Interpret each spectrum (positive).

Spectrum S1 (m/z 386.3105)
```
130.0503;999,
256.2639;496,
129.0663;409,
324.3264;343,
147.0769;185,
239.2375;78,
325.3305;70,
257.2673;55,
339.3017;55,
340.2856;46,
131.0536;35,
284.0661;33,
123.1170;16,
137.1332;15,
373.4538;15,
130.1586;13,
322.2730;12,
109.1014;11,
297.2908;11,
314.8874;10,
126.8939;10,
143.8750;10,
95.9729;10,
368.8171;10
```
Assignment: By mass alone: 147.0769 C5H11N2O3+, 130.0503 C5H8NO3+, 129.0663 C5H9N2O2+. Retention 25.3 min.

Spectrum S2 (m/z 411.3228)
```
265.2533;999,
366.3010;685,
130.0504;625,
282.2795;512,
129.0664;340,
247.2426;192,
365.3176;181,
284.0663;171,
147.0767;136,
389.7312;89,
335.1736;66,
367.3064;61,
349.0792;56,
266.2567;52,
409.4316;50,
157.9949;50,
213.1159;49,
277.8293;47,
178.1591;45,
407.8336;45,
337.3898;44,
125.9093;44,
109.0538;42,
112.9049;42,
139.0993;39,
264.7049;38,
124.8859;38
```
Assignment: Likely formula C23H42N2O4 ([M+H]+, ion C23H43N2O4+). Class: Carboxylic acids and derivatives. Confidence 0.83. Retention 25.8 min.
Assigned peaks: 129.0664 C5H9N2O2+ | 130.0504 C5H8NO3+ | 147.0767 C5H11N2O3+ | 178.1591 C12H20N+ | 247.2426 C18H31+ (loss of C5H12N2O4) | 265.2533 C18H33O+ (loss of C5H10N2O3) | 282.2795 C18H36NO+ (loss of C5H7NO3) | 365.3176 C22H41N2O2+ (loss of CH2O2) | 366.3010 C22H40NO3+ (loss of CH3NO)

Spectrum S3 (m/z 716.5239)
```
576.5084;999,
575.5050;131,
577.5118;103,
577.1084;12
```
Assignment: Tentative composition C39H75NO8P+. This scan alone may not settle the call. Retention 28.7 min.

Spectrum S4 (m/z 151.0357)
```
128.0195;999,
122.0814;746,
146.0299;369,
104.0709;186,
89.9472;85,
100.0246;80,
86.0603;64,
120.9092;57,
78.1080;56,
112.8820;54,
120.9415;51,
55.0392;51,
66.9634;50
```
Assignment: Unknown. Retention 43.2 min.

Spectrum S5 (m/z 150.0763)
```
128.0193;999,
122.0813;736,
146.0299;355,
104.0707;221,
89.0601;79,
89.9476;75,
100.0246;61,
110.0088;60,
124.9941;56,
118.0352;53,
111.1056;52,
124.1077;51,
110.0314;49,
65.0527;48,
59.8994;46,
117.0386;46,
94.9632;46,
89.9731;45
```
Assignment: Ion formula C5H12NO4+; adduct and structure open. Much of the strong signal is not assigned to this ion. Retention 43.5 min.

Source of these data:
Study organism: Actinobacteria
Title: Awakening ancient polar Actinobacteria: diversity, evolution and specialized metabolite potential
